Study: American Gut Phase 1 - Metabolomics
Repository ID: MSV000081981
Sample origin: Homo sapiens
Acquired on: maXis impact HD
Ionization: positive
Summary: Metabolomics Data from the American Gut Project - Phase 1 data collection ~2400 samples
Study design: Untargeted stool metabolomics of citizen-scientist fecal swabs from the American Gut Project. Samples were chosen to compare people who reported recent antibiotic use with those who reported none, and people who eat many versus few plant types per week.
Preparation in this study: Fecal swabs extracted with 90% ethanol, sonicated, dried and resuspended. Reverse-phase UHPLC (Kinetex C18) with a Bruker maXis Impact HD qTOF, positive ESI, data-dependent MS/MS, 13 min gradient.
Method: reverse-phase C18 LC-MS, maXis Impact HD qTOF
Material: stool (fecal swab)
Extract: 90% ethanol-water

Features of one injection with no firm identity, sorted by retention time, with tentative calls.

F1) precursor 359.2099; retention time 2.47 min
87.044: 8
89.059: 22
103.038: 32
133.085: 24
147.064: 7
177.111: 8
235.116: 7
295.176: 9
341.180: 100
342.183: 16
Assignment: Probably not a sample metabolite as such: magnesium adduct ion, MgC17H35O4S+.

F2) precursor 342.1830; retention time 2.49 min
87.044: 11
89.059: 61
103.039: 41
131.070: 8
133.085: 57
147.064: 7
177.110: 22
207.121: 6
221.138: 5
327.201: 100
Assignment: Probably not a sample metabolite as such: magnesium adduct ion, MgC18H28N3S+.

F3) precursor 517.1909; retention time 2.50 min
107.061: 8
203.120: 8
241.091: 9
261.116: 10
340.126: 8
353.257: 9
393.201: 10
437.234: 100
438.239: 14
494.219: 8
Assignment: Precursor loses SO3 to 437.234. No confident formula. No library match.

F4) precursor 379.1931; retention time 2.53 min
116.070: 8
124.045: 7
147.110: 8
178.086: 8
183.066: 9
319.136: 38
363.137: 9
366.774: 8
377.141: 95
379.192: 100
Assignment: Ion formula probably C15H32NaO9+. Another ion of the same compound would help confirm this.

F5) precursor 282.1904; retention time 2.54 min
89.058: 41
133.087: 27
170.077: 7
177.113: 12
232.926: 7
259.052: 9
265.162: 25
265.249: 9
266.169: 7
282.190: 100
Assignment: Ion formula C12H28NO6+; adduct and structure open. This scan alone may not settle the call.

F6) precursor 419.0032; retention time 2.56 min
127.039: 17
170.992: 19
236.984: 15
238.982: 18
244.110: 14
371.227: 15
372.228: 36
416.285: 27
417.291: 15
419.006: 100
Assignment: Low-mass fragments fit 127.039 C6H7O3+. No confident formula. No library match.

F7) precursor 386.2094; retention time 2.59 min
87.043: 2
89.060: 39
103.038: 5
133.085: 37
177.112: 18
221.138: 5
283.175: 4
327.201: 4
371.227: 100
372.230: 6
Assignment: Probably not a sample metabolite as such: magnesium adduct ion, MgC13H34N2O9+. This scan alone may not settle the call.

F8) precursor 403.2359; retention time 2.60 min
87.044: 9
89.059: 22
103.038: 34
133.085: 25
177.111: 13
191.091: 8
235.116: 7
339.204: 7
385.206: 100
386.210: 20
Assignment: Probably not a sample metabolite as such: magnesium adduct ion, MgC14H36N4O6Na+.

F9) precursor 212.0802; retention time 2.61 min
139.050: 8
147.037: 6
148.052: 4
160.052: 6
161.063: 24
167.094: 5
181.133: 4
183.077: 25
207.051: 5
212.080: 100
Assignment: Low-mass fragments fit 139.050 C6H7N2O2+. No confident formula. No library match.

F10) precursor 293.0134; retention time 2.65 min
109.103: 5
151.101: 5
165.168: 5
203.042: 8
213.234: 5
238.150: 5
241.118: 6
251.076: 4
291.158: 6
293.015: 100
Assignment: Ion formula probably C9H10N4NaO2S2+. This scan alone may not settle the call.

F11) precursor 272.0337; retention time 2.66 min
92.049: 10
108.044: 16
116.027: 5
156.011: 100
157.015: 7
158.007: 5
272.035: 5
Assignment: Ion formula probably C9H11N4O2S2+. What was isolated is the M+1 isotope of that ion.

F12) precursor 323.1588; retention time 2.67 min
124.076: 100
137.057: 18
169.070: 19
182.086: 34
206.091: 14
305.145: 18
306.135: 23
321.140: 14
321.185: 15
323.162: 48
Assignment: Ion formula probably C16H23N2O5+. This scan alone may not settle the call.

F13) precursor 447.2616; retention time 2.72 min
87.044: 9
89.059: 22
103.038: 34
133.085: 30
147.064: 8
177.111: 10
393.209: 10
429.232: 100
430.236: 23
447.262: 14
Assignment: Low-mass fragments fit 103.038 C4H7O3+, 89.059 C4H9O2+, 87.044 C4H7O2+. Often a marker: 89.059 (polyethylene glycol unit); isomers are possible. No confident formula. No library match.

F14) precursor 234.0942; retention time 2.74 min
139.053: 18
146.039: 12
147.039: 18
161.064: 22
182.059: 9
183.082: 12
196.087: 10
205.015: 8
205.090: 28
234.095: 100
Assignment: No confident formula. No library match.

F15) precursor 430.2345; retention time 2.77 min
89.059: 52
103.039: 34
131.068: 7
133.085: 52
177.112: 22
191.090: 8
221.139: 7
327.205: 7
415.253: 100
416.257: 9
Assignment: Low-mass fragments fit 103.039 C4H7O3+, 89.059 C4H9O2+. Often a marker: 89.059 (polyethylene glycol unit); isomers are possible. No confident formula. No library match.

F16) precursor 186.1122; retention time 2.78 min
83.088: 8
116.000: 5
126.091: 92 [C7H12NO+ loss of C2H4O2]
140.105: 8
149.031: 8
149.134: 7
161.971: 5
163.940: 7
181.124: 7
186.113: 100 [C9H16NO3+ precursor]
Assignment: C9H16NO3+; most likely C9H15NO3 as [M+H]+. No structure assigned.

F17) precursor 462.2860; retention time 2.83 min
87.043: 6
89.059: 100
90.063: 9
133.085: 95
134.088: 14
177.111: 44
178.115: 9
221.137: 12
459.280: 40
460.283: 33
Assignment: Low-mass fragments fit 89.059 C4H9O2+, 87.043 C4H7O2+. Often a marker: 89.059 (polyethylene glycol unit); isomers are possible. No confident formula. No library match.

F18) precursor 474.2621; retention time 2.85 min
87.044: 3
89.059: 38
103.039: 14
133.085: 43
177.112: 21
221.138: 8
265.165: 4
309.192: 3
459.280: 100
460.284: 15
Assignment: Low-mass fragments fit 103.039 C4H7O3+, 89.059 C4H9O2+. Often a marker: 89.059 (polyethylene glycol unit); isomers are possible. No confident formula. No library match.

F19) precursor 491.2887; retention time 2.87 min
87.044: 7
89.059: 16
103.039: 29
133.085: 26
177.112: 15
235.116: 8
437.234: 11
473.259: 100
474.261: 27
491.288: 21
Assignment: Ion formula probably C28H44O5P+. This spectrum alone may not be enough to confirm it.

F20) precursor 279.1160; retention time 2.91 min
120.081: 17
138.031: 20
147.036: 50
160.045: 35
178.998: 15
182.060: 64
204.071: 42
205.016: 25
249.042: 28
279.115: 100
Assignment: Low-mass fragments fit 120.081 C8H10N+. Often a marker: 120.081 (phenylalanine immonium); isomers are possible. No confident formula. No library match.

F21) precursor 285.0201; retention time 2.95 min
92.050: 8
108.045: 17
125.022: 5
130.017: 8 [C4H5ClN3+]
156.010: 100 [C4H4N4OS+•]
157.998: 4
177.110: 7
257.119: 6
277.104: 6
285.019: 50 [C10H10ClN4O2S+ precursor]
Assignment: Tentatively Sulfachloropyridazine, Nc1ccc(S(=O)(=O)Nc2ccc(Cl)nn2)cc1 (C10H9ClN4O2S, [M+H]+).
Candidates for C10H9ClN4O2S [M+H]+, with the chance of each: Sulfachloropyridazine, Nc1ccc(S(=O)(=O)Nc2ccc(Cl)nn2)cc1 0.58 | Sulfaclozine, Nc1ccc(S(=O)(=O)Nc2cncc(Cl)n2)cc1 0.36 | sulfachlorpyrazine, Nc1ccc(S(=O)(=O)Nc2cnc(Cl)cn2)cc1 0.04 | none of these 0.02

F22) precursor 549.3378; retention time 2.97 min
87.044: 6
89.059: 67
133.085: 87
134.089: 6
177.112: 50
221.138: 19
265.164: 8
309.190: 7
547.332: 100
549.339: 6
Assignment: Low-mass fragments fit 89.059 C4H9O2+, 87.044 C4H7O2+. Often a marker: 89.059 (polyethylene glycol unit); isomers are possible. No confident formula. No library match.

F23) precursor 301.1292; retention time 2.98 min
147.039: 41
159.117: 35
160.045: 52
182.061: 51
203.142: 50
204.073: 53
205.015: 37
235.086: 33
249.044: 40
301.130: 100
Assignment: No confident formula. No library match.

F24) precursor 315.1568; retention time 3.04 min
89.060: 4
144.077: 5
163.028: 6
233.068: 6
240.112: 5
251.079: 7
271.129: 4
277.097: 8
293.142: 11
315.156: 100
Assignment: Low-mass fragments fit 89.060 C4H9O2+. Often a marker: 89.060 (polyethylene glycol unit); isomers are possible. No confident formula. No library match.

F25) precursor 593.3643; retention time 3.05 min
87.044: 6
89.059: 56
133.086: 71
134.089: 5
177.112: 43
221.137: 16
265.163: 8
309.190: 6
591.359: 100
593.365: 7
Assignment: Low-mass fragments fit 89.059 C4H9O2+, 87.044 C4H7O2+. Often a marker: 89.059 (polyethylene glycol unit); isomers are possible. No confident formula. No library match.

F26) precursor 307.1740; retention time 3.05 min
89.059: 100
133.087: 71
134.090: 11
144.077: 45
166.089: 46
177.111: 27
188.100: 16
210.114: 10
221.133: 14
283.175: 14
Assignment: Low-mass fragments fit 89.059 C4H9O2+. Often a marker: 89.059 (polyethylene glycol unit); isomers are possible. No confident formula. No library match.

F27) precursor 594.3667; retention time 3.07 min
87.043: 8 [C4H7O2+]
89.059: 85 [C4H9O2+]
133.085: 94
134.089: 7
177.112: 47
221.138: 19
265.165: 9 [C12H25O6+]
309.192: 8 [C14H29O7+]
591.359: 100
592.363: 40
Assignment: C25H56NO14+; most likely C25H52O14 as [M+NH4]+. No structure assigned. Likely class: Organooxygen compounds.
Candidates for C25H52O14 [M+NH4]+, with the chance of each: OCCOCCOCCOCCOCCOCCOCCOCCOCCOCCOCCOCCOCO (in silico) 0.08 | OCCOCCOCCOCCOCCOCCOCCOCCOCCOCCOCCOCC(O)CO (in silico) 0.05 | none of these 0.87

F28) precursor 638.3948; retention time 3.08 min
87.044: 50 [C4H7O2+]
89.059: 73 [C4H9O2+]
133.085: 67
175.099: 21 [C11H13NO+•]
177.110: 27
619.312: 26
635.391: 22
636.340: 35
636.398: 48
638.391: 100 [C27H60NO15+ precursor]
Assignment: Ion formula probably C27H60NO15+. This scan alone may not settle the call.

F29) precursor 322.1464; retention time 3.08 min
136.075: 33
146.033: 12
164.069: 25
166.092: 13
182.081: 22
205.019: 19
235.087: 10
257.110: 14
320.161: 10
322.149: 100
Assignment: No confident formula. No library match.

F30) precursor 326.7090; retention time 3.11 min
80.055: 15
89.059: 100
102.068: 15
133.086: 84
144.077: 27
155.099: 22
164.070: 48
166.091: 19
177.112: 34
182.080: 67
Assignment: Low-mass fragments fit 89.059 C4H9O2+. Often a marker: 89.059 (polyethylene glycol unit); isomers are possible. No confident formula. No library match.

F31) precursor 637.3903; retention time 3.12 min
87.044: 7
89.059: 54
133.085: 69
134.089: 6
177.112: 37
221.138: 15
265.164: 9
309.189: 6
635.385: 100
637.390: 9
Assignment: Ion formula probably C28H59O15+. What was isolated is the M+2 isotope of that ion.

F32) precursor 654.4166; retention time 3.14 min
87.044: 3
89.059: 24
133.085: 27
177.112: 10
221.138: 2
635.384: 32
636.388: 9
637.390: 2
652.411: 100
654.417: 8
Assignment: Tentatively HO-PEG14-OH, OCCOCCOCCOCCOCCOCCOCCOCCOCCOCCOCCOCCOCCOCCO (C28H58O15, [M+NH4]+). What was isolated is the M+2 isotope of that ion.

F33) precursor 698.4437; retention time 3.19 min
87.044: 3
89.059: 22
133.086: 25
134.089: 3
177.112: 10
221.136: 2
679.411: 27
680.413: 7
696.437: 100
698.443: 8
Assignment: Tentatively HO-PEG15-OH, OCCOCCOCCOCCOCCOCCOCCOCCOCCOCCOCCOCCOCCOCCOCCO (C30H62O16, [M+NH4]+). What was isolated is the M+2 isotope of that ion.

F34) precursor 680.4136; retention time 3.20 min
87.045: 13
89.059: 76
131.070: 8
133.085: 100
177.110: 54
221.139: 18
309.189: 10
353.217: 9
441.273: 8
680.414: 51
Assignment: Low-mass fragments fit 131.070 C6H11O3+, 89.059 C4H9O2+. Often a marker: 89.059 (polyethylene glycol unit); isomers are possible. No confident formula. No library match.
